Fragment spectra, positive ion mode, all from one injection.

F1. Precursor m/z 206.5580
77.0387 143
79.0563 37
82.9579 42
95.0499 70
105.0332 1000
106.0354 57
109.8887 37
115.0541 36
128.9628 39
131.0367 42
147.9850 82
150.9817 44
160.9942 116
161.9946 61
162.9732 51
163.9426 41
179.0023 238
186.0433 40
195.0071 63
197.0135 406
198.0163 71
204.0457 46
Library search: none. Formula: undetermined. Retention 4.7 min.

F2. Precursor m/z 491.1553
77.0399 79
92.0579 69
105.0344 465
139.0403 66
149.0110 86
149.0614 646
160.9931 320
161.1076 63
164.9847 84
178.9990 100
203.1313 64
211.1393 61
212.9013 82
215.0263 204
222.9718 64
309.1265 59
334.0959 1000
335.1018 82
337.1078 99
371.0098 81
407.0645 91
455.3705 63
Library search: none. Formula: undetermined. Low-mass fragments fit 161.1076 C10H13N2+, 139.0403 C7H7O3+, 77.0399 C6H5+. Retention 4.8 min.

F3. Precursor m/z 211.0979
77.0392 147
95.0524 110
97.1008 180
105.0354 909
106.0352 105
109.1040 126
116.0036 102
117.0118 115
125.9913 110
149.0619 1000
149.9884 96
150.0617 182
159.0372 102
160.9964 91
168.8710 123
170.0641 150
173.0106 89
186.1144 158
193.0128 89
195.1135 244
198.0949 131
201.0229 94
Best ion formula, uncertain: C11H15O4+. Some main peaks are unassigned, so the spectrum may be mixed. Retention 4.9 min.

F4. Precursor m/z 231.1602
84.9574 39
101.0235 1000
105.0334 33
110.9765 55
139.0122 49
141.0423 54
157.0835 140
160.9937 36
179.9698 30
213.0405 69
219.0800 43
[M+H]+ of C12H22O4, probably Dibutyl succinate, CCCCOC(=O)CCC(=O)OCCCC. A better scan would help confirm this. Retention 5.0 min.
Chance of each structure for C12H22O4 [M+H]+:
- Dibutyl succinate, CCCCOC(=O)CCC(=O)OCCCC, p=77%
- none of these, p=23%
Fragment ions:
- 101.0235 = C4H5O3+

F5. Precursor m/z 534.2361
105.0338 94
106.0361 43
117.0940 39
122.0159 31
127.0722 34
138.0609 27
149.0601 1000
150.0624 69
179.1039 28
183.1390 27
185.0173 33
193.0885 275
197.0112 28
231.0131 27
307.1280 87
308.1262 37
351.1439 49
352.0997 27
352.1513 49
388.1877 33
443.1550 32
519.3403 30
Best ion formula, uncertain: C27H36NO10+. A better scan would help confirm this. Retention 5.1 min.
Fragment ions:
- 105.0338 = C7H5O+
- 149.0601 = C9H9O2+
- 193.0885 = C14H11N+•
- 351.1439 = C18H23O7+

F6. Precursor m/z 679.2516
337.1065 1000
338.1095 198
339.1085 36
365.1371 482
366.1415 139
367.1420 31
Best ion formula, uncertain: C36H35N6O8+. A better scan would help confirm this. Retention 5.3 min.

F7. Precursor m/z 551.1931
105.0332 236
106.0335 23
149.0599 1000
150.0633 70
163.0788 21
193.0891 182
Best ion formula, uncertain: C30H31O10+. A better scan would help confirm this. Retention 5.4 min.
Fragment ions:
- 105.0332 = C7H5O+
- 149.0599 = C9H9O2+

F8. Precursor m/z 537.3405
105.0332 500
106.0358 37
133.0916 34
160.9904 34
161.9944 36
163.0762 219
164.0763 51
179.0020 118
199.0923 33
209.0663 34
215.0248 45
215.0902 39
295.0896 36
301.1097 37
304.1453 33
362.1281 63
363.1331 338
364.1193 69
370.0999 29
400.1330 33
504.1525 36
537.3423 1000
Best ion formula, uncertain: C28H50NaO8+. This ion alone may not settle the call. Retention 5.4 min.
Fragment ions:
- 105.0332 = C7H5O+
- 163.0762 = C10H11O2+
- 209.0663 = C7H13O7+
- 215.0902 = C8H16NaO5+
- 537.3423 = C28H50NaO8+ precursor

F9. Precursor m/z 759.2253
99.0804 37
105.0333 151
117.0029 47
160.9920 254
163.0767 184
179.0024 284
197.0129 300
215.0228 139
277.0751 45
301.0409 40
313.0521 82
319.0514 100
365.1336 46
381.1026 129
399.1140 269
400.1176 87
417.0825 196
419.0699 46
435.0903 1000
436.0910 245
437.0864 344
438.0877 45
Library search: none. Tentative formulas, best first: C26H49O21P2+ 0.10. Retention 5.5 min.

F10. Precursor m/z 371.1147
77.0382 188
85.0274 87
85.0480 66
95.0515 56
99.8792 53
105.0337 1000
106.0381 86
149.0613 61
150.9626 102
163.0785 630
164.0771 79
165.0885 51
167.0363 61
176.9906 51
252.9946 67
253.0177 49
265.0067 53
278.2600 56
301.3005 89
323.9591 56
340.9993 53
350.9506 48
Best ion formula, uncertain: C20H19O7+. A better scan would help confirm this. Retention 5.5 min.
Fragment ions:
- 77.0382 = C6H5+
- 105.0337 = C7H5O+
- 149.0613 = C9H9O2+

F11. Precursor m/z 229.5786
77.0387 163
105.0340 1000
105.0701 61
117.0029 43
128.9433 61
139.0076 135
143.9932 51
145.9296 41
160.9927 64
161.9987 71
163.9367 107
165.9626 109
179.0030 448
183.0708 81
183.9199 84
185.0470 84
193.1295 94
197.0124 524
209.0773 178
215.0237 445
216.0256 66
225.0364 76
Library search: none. Formula: undetermined. Retention 5.5 min.

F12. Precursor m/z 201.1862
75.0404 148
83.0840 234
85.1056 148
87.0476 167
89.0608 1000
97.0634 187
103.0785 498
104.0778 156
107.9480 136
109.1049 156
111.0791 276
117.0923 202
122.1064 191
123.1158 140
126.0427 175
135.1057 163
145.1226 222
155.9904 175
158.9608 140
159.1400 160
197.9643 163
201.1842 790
Best ion formula, uncertain: C12H25O2+. Some main peaks are unassigned, so the spectrum may be mixed. Retention 5.6 min.

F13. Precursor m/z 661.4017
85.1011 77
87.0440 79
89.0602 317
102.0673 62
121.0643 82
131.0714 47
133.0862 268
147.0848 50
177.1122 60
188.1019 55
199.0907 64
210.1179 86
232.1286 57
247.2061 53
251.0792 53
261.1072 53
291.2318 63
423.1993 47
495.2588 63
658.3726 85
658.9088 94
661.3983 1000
Best ion formula, uncertain: C30H61O15+. Retention 5.7 min.
Chance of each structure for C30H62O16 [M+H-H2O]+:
- HO-PEG15-OH, OCCOCCOCCOCCOCCOCCOCCOCCOCCOCCOCCOCCOCCOCCOCCO, p=30%
- none of these, p=70%
Fragment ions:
- 85.1011 = C6H13+
- 87.0440 = C4H7O2+
- 89.0602 = C4H9O2+
- 121.0643 = C8H9O+
- 131.0714 = C6H11O3+
- 133.0862 = C6H13O3+
- 177.1122 = C8H17O4+
- 247.2061 = C17H27O+
- 291.2318 = C19H31O2+

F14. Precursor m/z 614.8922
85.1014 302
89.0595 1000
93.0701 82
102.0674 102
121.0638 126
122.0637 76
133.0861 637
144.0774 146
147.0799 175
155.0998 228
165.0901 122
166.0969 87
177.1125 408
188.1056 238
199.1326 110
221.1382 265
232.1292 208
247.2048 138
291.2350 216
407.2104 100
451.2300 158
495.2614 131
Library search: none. Formula: undetermined. Low-mass fragments fit 93.0701 C7H9+, 89.0595 C4H9O2+, 85.1014 C6H13+. Commonly read as 89.0595 (polyethylene glycol unit), though other structures fit. Retention 5.7 min.

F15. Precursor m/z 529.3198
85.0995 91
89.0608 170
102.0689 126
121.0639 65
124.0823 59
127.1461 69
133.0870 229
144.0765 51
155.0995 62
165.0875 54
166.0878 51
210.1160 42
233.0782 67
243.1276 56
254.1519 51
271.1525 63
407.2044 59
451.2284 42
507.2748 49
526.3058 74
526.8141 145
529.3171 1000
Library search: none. Formula: undetermined. Low-mass fragments fit 166.0878 C9H12NO2+, 144.0765 C5H10N3O2+, 133.0870 C6H13O3+, 89.0608 C4H9O2+. Commonly read as 133.0870 (polyethylene glycol unit), 89.0608 (polyethylene glycol unit), though other structures fit. Retention 5.7 min.

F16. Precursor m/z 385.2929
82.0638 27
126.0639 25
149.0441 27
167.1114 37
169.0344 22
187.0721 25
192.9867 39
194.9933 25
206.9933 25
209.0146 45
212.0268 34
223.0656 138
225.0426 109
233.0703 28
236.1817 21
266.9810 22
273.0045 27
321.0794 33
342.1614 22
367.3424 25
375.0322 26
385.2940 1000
Composition C20H42NaO5+; not identified further. This ion alone may not settle the call. Retention 5.7 min.

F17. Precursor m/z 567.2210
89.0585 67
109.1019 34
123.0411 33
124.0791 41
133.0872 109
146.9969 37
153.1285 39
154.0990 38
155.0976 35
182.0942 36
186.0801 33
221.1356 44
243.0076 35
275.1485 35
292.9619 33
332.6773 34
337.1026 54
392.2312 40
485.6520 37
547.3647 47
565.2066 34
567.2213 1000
Best ion formula, uncertain: C29H36NaO10+. Retention 5.7 min.

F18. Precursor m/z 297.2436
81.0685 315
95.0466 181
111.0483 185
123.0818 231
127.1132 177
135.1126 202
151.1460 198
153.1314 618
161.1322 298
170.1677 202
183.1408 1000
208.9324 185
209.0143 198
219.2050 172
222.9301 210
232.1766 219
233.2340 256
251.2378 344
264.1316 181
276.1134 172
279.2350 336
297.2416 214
Best ion formula, uncertain: C18H33O3+. Some main peaks are unassigned, so the spectrum may be mixed. Retention 5.8 min.

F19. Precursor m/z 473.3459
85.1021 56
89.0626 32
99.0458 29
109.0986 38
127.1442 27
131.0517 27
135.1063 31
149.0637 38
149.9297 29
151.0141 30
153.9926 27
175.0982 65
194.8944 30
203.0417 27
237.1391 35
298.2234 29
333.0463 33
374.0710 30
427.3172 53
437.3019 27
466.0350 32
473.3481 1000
Best ion formula, uncertain: C24H50NaO7+. A better scan would help confirm this. Retention 5.8 min.

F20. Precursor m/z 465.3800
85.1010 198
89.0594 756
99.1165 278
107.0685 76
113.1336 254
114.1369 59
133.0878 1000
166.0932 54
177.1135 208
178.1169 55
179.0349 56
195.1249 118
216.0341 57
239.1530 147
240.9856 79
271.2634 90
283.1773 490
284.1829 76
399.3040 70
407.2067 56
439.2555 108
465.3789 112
C25H53O7+; most likely C25H52O7 as [M+H]+. No structure assigned. Class: Organooxygen compounds. A better scan would help confirm this. Retention 6.0 min.
Chance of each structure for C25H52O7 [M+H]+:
- CCCCCCCCCCCCCOCCOCCOCCOCCOCCOCCO, p=30%
- CC(C)CCCCCCCCCCOCCOCCOCCOCCOCCOCCO, p=4%
- none of these, p=66%
Fragment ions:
- 85.1010 = C6H13+
- 99.1165 = C7H15+
- 113.1336 = C8H17+
- 271.2634 = C17H35O2+
- 283.1773 = C12H27O7+
- 465.3789 = C25H53O7+ precursor

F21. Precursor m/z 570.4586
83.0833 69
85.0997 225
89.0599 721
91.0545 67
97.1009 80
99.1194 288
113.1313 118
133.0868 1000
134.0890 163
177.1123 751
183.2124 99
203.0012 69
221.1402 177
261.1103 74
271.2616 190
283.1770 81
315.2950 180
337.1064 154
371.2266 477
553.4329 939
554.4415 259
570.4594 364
C29H64NO9+; most likely C29H60O9 as [M+NH4]+. No structure assigned. A better scan would help confirm this. Retention 6.1 min.
Chance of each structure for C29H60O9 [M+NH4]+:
- CCCCCCCCCCCCCOCCOCCOCCOCCOCCOCCOCCOCCO, p=25%
- CC(C)CCCCCCCCCCOCCOCCOCCOCCOCCOCCOCCOCCO, p=9%
- none of these, p=66%
Fragment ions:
- 89.0599 = C4H9O2+
- 91.0545 = C7H7+
- 97.1009 = C7H13+
- 133.0868 = C6H13O3+
- 177.1123 = C8H17O4+
- 183.2124 = C13H27+
- 221.1402 = C10H21O5+
- 283.1770 = C12H27O7+
- 553.4329 = C29H61O9+
- 570.4594 = C29H64NO9+ precursor

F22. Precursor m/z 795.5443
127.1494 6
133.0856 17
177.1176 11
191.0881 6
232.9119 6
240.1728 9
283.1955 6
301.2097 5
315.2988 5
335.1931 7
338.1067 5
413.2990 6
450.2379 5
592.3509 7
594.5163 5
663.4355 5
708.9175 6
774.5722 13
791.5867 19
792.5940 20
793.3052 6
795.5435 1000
Best ion formula, uncertain: C39H80NaO14+. This ion alone may not settle the call. Retention 6.1 min.

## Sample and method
Source: Homo sapiens
Acquired on: maXis
Clinical group: vaginal birth
Treatment: antibiotic use within <1 week
Material: stool
Extract: 90% EtOH
Project: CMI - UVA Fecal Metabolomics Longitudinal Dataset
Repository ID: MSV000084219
